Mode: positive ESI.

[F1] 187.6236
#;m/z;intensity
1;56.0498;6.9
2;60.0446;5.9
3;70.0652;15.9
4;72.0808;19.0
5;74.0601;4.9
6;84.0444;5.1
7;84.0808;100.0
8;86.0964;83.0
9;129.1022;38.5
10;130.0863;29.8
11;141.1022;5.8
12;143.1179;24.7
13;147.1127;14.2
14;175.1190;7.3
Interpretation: Not annotated. Retention time: 30 s.

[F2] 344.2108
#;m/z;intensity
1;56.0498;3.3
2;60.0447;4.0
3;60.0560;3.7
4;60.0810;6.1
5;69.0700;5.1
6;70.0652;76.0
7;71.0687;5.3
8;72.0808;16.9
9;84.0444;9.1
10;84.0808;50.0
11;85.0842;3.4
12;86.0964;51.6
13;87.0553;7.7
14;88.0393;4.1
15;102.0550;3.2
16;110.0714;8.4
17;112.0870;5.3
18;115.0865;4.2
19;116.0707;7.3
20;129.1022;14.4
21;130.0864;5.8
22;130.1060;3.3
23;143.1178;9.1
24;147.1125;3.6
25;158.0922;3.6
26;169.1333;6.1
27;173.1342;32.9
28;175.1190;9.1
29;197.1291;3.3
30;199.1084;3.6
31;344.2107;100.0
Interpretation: By mass alone: 169.1333 C9H17N2O+, 143.1178 C7H15N2O+, 130.0864 C6H12NO2+, 129.1022 C6H13N2O+, 116.0707 C5H10NO2+, 115.0865 C5H11N2O+, 112.0870 C5H10N3+, 110.0714 C5H8N3+, 88.0393 C3H6NO2+, 87.0553 C3H7N2O+, 86.0964 C5H12N+, 84.0808 C5H10N+, 84.0444 C4H6NO+, 72.0808 C4H10N+, 70.0652 C4H8N+, 69.0700 C5H9+, 60.0810 C3H10N+, 60.0447 C2H6NO+. Possible markers: 86.0964 (leucine or isoleucine immonium), 84.0808 (lysine or pipecolate immonium), 70.0652 (proline immonium). Retention time: 33 s.

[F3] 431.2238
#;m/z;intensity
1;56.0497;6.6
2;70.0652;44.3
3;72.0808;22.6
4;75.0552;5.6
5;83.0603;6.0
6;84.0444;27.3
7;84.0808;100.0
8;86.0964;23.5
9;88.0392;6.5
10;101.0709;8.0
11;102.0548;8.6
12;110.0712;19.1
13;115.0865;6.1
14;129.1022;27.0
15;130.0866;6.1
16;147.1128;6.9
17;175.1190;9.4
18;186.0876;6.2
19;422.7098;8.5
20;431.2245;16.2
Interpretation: By mass alone: 147.1128 C6H15N2O2+, 130.0866 C6H12NO2+, 129.1022 C6H13N2O+, 115.0865 C5H11N2O+, 110.0712 C5H8N3+, 102.0548 C4H8NO2+, 101.0709 C4H9N2O+, 88.0392 C3H6NO2+, 86.0964 C5H12N+, 84.0808 C5H10N+, 84.0444 C4H6NO+, 83.0603 C4H7N2+, 75.0552 C2H7N2O+, 72.0808 C4H10N+, 70.0652 C4H8N+, 56.0497 C3H6N+. Possible markers: 110.0712 (histidine immonium), 86.0964 (leucine or isoleucine immonium), 84.0808 (lysine or pipecolate immonium). Retention time: 41 s.

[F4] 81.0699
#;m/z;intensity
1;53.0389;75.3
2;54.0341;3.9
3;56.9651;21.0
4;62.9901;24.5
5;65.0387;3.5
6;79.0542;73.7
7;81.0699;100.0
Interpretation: The ion is C6H9+. Possibly formed in the source. Retention time: 51 s.

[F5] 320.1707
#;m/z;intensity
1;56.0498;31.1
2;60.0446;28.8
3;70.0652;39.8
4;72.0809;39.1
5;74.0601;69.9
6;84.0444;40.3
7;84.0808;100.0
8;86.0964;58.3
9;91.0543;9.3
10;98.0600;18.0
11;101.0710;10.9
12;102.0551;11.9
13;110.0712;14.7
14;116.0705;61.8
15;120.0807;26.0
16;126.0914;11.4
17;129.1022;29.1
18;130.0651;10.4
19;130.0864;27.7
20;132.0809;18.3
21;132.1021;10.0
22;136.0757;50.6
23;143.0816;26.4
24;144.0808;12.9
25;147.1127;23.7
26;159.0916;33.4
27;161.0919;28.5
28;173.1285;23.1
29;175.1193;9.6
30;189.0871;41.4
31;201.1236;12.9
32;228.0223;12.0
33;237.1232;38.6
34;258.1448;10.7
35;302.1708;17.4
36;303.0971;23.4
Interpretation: Ion formula probably C15H22N5O3+. This spectrum alone may not be enough to confirm it. Estimated probability 0.73. Retention time: 60 s.
Structure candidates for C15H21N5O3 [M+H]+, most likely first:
N=C(N)NCCCC1NC(=O)C(Cc2ccc(O)cc2)NC1=O, p=0.38
not listed, p=0.62
Peaks:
56.0498 = C3H6N+
60.0446 = C2H6NO+
70.0652 = C4H8N+
72.0809 = C4H10N+
74.0601 = C3H8NO+
84.0444 = C4H6NO+
84.0808 = C5H10N+
86.0964 = C5H12N+
91.0543 = C7H7+
98.0600 = C5H8NO+
101.0710 = C4H9N2O+
102.0551 = C4H8NO2+
110.0712 = C5H8N3+
116.0705 = C5H10NO2+
120.0807 = C8H10N+
126.0914 = C7H12NO+
129.1022 = C6H13N2O+
130.0651 = C9H8N+
130.0864 = C6H12NO2+
132.0809 = C9H10N+
132.1021 = C6H14NO2+
136.0757 = C8H10NO+
143.0816 = C6H11N2O2+
144.0808 = C10H10N+
147.1127 = C6H15N2O2+
159.0916 = C10H11N2+
161.0919 = C6H13N2O3+
173.1285 = C8H17N2O2+
175.1193 = C6H15N4O2+
201.1236 = C9H17N2O3+
237.1232 = C12H17N2O3+ (loss of C3H5N3)

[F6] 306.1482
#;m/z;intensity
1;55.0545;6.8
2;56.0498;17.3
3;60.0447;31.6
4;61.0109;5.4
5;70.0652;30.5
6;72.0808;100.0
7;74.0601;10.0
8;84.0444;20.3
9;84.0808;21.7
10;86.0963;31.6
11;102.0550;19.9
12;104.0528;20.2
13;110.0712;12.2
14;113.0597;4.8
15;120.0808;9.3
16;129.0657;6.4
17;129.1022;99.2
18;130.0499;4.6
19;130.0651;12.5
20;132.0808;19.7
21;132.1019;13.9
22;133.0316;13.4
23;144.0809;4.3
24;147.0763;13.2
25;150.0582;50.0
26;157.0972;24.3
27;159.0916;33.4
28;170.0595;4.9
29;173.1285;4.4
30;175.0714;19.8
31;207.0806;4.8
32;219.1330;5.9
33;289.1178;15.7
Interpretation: Ranked ion formulas (unconfirmed): C12H24N3O4S+ (96% of fragment height). If right, neutral C12H23N3O4S, [M+H]+. Under C12H24N3O4S+: main product ions: 219.1330 C9H19N2O4+, 207.0806 C7H15N2O3S+, 175.0714 C6H11N2O4+, 173.1285 C8H17N2O2+, 170.0595 C3H12N3O3S+, 159.0916 C10H11N2+, 157.0972 C7H13N2O2+, 150.0582 C5H12NO2S+, 147.0763 C5H11N2O3+, 144.0809 C10H10N+, 133.0316 C5H9O2S+, 132.1019 C6H14NO2+, 132.0808 C9H10N+, 130.0651 C9H8N+, 130.0499 C5H8NO3+, 129.1022 C6H13N2O+, 129.0657 C5H9N2O2+, 120.0808 C8H10N+, 113.0597 C6H9O2+, 110.0712 C5H8N3+, 104.0528 C4H10NS+, 102.0550 C4H8NO2+, 86.0963 C5H12N+, 84.0808 C5H10N+, 84.0444 C4H6NO+, 74.0601 C3H8NO+, 72.0808 C4H10N+, 70.0652 C4H8N+, 61.0109 C2H5S+, 60.0447 C2H6NO+, 56.0498 C3H6N+, 55.0545 C4H7+. Retention time: 65 s.

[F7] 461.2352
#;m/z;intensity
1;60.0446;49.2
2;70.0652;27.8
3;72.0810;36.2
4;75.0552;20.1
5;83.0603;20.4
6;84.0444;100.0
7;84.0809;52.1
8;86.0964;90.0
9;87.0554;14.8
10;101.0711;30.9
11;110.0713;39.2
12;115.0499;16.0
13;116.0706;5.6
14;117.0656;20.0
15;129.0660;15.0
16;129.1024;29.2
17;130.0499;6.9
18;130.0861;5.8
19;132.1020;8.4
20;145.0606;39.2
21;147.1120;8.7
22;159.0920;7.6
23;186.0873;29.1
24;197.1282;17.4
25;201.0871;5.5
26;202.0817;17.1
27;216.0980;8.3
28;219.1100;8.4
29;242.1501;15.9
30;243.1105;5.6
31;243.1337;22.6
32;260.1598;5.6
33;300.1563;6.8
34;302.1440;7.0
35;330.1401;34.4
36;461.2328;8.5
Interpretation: C18H33N6O8+; most likely C18H32N6O8 as [M+H]+. No structure assigned. A better scan would help confirm this. Estimated probability 0.73. Retention time: 78 s.
Peaks:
60.0446 = C2H6NO+
70.0652 = C4H8N+
72.0810 = C4H10N+
75.0552 = C2H7N2O+
83.0603 = C4H7N2+
84.0444 = C4H6NO+
84.0809 = C5H10N+
86.0964 = C5H12N+
87.0554 = C3H7N2O+
101.0711 = C4H9N2O+
110.0713 = C5H8N3+
115.0499 = C4H7N2O2+
116.0706 = C5H10NO2+
117.0656 = C4H9N2O2+
129.0660 = C5H9N2O2+
129.1024 = C6H13N2O+
130.0499 = C5H8NO3+
130.0861 = C6H12NO2+
132.1020 = C6H14NO2+
145.0606 = C5H9N2O3+
147.1120 = C6H15N2O2+
159.0920 = C10H11N2+
186.0873 = C7H12N3O3+
197.1282 = C10H17N2O2+
201.0871 = C8H13N2O4+
202.0817 = C7H12N3O4+
216.0980 = C8H14N3O4+
242.1501 = C11H20N3O3+
243.1337 = C11H19N2O4+
260.1598 = C11H22N3O4+
330.1401 = C12H20N5O6+
461.2328 = precursor

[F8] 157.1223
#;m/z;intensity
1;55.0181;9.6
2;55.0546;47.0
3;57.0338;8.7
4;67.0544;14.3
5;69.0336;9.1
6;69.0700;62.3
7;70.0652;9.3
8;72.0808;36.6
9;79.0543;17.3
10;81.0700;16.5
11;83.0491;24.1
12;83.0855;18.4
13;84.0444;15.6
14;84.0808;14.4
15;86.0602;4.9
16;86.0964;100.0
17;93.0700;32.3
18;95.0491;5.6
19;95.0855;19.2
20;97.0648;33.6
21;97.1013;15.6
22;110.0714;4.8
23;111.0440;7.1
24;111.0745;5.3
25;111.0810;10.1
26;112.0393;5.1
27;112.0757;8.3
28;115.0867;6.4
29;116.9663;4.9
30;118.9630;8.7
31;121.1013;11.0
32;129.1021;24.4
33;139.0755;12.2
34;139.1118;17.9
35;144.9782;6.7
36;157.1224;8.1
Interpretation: Mass differences fit H2O to 139.1118, 2 H2O to 121.1013, C2H6O to 111.0810, C2H4O2 to 97.1013. By mass alone: 139.1118 C9H15O+, 129.1021 C6H13N2O+, 115.0867 C5H11N2O+, 112.0757 C6H10NO+, 111.0810 C7H11O+, 97.1013 C7H13+, 97.0648 C6H9O+, 95.0855 C7H11+, 86.0964 C5H12N+, 84.0808 C5H10N+, 84.0444 C4H6NO+, 83.0855 C6H11+, 83.0491 C5H7O+, 81.0700 C6H9+, 69.0700 C5H9+, 69.0336 C4H5O+, 67.0544 C5H7+, 57.0338 C3H5O+, 55.0546 C4H7+, 55.0181 C3H3O+. Possible markers: 86.0964 (leucine or isoleucine immonium), 84.0444 (glutamate or glutamine fragment). Retention time: 94 s.

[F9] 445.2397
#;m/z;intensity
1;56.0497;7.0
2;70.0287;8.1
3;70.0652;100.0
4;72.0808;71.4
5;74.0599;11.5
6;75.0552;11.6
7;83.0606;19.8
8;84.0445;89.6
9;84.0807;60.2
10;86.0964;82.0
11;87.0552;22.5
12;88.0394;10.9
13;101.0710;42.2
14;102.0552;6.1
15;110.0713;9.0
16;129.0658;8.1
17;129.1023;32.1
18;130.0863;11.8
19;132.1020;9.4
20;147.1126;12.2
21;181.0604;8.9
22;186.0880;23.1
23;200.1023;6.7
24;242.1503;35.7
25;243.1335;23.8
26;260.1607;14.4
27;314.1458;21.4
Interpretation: By mass alone: 147.1126 C6H15N2O2+, 132.1020 C6H14NO2+, 130.0863 C6H12NO2+, 129.1023 C6H13N2O+, 129.0658 C5H9N2O2+, 110.0713 C5H8N3+, 102.0552 C4H8NO2+, 101.0710 C4H9N2O+, 88.0394 C3H6NO2+, 87.0552 C3H7N2O+, 86.0964 C5H12N+, 84.0807 C5H10N+, 84.0445 C4H6NO+, 83.0606 C4H7N2+, 75.0552 C2H7N2O+, 74.0599 C3H8NO+, 72.0808 C4H10N+, 70.0652 C4H8N+, 70.0287 C3H4NO+, 56.0497 C3H6N+. Possible markers: 86.0964 (leucine or isoleucine immonium), 84.0807 (lysine or pipecolate immonium), 84.0445 (glutamate or glutamine fragment). Retention time: 98 s.

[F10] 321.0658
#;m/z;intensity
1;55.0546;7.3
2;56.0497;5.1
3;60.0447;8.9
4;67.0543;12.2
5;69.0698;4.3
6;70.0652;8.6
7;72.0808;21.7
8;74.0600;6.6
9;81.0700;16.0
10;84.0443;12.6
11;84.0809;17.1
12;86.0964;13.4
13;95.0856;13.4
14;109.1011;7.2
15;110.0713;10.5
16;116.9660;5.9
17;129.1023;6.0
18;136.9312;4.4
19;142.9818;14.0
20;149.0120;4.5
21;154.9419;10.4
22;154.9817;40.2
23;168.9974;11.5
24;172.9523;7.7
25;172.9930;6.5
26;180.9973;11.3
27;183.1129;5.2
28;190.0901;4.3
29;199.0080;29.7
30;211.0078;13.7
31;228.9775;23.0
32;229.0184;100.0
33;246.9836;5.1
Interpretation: By mass alone: 110.0713 C5H8N3+, 109.1011 C8H13+, 95.0856 C7H11+, 86.0964 C5H12N+, 84.0809 C5H10N+, 84.0443 C4H6NO+, 81.0700 C6H9+, 74.0600 C3H8NO+, 72.0808 C4H10N+, 70.0652 C4H8N+, 67.0543 C5H7+, 60.0447 C2H6NO+, 56.0497 C3H6N+, 55.0546 C4H7+. Possible markers: 84.0809 (lysine or pipecolate immonium). Retention time: 120 s.

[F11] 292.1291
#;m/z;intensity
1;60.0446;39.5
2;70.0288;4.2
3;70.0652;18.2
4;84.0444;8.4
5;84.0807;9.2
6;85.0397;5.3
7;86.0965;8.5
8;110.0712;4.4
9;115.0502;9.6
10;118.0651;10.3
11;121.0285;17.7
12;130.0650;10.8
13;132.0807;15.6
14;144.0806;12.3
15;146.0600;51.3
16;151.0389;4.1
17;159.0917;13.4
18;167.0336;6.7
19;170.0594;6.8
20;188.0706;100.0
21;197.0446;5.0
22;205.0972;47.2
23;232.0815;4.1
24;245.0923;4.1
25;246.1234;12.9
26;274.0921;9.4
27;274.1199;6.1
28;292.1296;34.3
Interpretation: Likely NC(CO)C(=O)NC(Cc1c[nH]c2ccccc12)C(=O)O or a close isomer (C14H17N3O4, [M+H]+). Estimated probability 0.72. Retention time: 121 s.
Structure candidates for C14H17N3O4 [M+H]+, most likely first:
NC(CO)C(=O)NC(Cc1c[nH]c2ccccc12)C(=O)O, p=0.72
not listed, p=0.28
Peaks:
60.0446 = C2H6NO+
70.0288 = C3H4NO+
70.0652 = C4H8N+
84.0444 = C4H6NO+
84.0807 = C5H10N+
85.0397 = C3H5N2O+
86.0965 = C5H12N+
110.0712 = C5H8N3+
115.0502 = C4H7N2O2+
118.0651 = C8H8N+
121.0285 = C7H5O2+
130.0650 = C9H8N+
132.0807 = C9H10N+
144.0806 = C10H10N+
146.0600 = C9H8NO+
151.0389 = C8H7O3+
159.0917 = C10H11N2+
167.0336 = C8H7O4+
170.0594 = C11H8NO+
188.0706 = C11H10NO2+
205.0972 = C11H13N2O2+ (loss of C3H5NO2)
245.0923 = C13H13N2O3+ (loss of CH5NO)
246.1234 = C13H16N3O2+ (loss of CH2O2)
292.1296 = precursor

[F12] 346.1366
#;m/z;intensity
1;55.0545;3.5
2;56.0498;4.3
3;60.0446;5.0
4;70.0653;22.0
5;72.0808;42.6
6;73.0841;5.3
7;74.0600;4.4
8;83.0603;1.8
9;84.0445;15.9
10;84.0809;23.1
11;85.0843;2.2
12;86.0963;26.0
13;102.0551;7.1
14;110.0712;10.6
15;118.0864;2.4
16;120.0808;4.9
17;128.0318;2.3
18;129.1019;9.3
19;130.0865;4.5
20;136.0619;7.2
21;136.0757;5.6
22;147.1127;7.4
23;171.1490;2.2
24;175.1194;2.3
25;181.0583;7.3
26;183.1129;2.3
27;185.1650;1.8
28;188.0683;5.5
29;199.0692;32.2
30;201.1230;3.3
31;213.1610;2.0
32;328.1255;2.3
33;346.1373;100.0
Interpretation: C15H21N3NaO5+; most likely C15H21N3O5 as [M+Na]+. No structure assigned. Estimated probability 0.88. Retention time: 136 s.
Structure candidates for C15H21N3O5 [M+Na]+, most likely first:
Ser-Ala-Phe, CC(NC(=O)C(N)CO)C(=O)NC(Cc1ccccc1)C(=O)O, p=0.11
Ala-Ser-Phe, CC(N)C(=O)NC(CO)C(=O)NC(Cc1ccccc1)C(=O)O, p=0.05
not listed, p=0.84
Peaks:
55.0545 = C4H7+
56.0498 = C3H6N+
60.0446 = C2H6NO+
70.0653 = C4H8N+
72.0808 = C4H10N+
74.0600 = C3H8NO+
83.0603 = C4H7N2+
84.0445 = C4H6NO+
84.0809 = C5H10N+
86.0963 = C5H12N+
102.0551 = C4H8NO2+
110.0712 = C5H8N3+
118.0864 = C5H12NO2+
120.0808 = C8H10N+
128.0318 = C3H7NNaO3+
129.1019 = C6H13N2O+
130.0865 = C6H12NO2+
136.0757 = C8H10NO+
147.1127 = C6H15N2O2+
171.1490 = C9H19N2O+
181.0583 = C6H10N2NaO3+
183.1129 = C9H15N2O2+
188.0683 = C9H11NNaO2+
199.0692 = C6H12N2NaO4+
201.1230 = C9H17N2O3+
328.1255 = C15H19N3NaO4+ (loss of H2O)
346.1373 = precursor

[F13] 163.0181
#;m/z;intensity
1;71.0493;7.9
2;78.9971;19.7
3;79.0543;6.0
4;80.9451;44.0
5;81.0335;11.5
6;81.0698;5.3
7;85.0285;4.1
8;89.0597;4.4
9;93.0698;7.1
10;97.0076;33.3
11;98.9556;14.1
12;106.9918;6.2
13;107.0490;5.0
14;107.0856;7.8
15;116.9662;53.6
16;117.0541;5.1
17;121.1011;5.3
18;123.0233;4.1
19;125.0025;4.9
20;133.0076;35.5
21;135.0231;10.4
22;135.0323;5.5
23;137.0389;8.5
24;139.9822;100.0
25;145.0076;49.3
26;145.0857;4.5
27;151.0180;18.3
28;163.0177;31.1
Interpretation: Mass differences fit H2O to 145.0076, CO to 135.0231, CH2O to 133.0076. By mass alone: 71.0493 C4H7O+. Retention time: 137 s.

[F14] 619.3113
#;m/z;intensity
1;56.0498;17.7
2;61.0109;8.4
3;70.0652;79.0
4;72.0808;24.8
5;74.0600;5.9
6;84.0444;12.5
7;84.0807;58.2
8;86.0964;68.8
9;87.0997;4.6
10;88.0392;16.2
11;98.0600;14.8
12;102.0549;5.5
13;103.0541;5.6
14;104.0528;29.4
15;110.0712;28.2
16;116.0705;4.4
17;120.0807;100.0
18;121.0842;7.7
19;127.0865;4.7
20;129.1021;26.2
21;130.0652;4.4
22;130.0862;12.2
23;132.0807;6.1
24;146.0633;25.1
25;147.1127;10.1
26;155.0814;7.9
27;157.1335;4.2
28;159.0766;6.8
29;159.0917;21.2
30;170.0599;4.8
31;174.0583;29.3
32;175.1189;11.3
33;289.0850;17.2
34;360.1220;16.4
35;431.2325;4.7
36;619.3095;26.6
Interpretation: C26H47N6O9S+; most likely C26H46N6O9S as [M+H]+. No structure assigned. A better scan would help confirm this. Estimated probability 0.86. Retention time: 150 s.
Structure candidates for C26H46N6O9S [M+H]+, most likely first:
CCC(C)C(NC(=O)C(C)NC(=O)C(CC(=O)O)NC(=O)C(CCSC)NC(C)=O)C(=O)NC(CCCCN)C(=O)O (in silico), p=0.12
not listed, p=0.88
Peaks:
56.0498 = C3H6N+
61.0109 = C2H5S+
70.0652 = C4H8N+
72.0808 = C4H10N+
74.0600 = C3H8NO+
84.0444 = C4H6NO+
84.0807 = C5H10N+
86.0964 = C5H12N+
88.0392 = C3H6NO2+
98.0600 = C5H8NO+
102.0549 = C4H8NO2+
103.0541 = C8H7+
104.0528 = C4H10NS+
110.0712 = C5H8N3+
116.0705 = C5H10NO2+
120.0807 = C8H10N+
127.0865 = C6H11N2O+
129.1021 = C6H13N2O+
130.0652 = C9H8N+
130.0862 = C6H12NO2+
132.0807 = C9H10N+
146.0633 = C6H12NOS+
147.1127 = C6H15N2O2+
155.0814 = C7H11N2O2+
157.1335 = C8H17N2O+
159.0766 = C6H11N2O3+
159.0917 = C10H11N2+
174.0583 = C7H12NO2S+
175.1189 = C6H15N4O2+
360.1220 = C14H22N3O6S+
619.3095 = precursor

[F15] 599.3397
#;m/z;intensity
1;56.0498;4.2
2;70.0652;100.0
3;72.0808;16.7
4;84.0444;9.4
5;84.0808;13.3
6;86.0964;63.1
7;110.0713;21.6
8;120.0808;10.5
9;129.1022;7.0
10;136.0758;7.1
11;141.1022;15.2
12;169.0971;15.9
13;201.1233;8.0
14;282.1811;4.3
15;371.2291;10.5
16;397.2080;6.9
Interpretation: C27H47N6O9+; most likely C27H46N6O9 as [M+H]+. No structure assigned. A better scan would help confirm this. Estimated probability 0.92. Retention time: 153 s.
Peaks:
56.0498 = C3H6N+
70.0652 = C4H8N+
72.0808 = C4H10N+
84.0444 = C4H6NO+
84.0808 = C5H10N+
86.0964 = C5H12N+
110.0713 = C5H8N3+
120.0808 = C8H10N+
129.1022 = C6H13N2O+
136.0758 = C8H10NO+
141.1022 = C7H13N2O+
169.0971 = C8H13N2O2+
201.1233 = C9H17N2O3+
282.1811 = C14H24N3O3+
371.2291 = C17H31N4O5+
397.2080 = C18H29N4O6+

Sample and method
Organism or sample type: Mus musculus
Mass spectrometer: Q Exactive
Study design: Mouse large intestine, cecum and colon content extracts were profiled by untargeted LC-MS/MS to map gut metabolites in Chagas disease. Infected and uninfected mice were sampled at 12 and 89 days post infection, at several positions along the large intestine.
Sample: time: 89 days post infection; material: cecum tissue; health: healthy; method: reverse phase C8, positive ESI, Q Exactive Plus, ddMS2; treatment: uninfected control
Data set: Mice GIMap Large-Intestine Positive
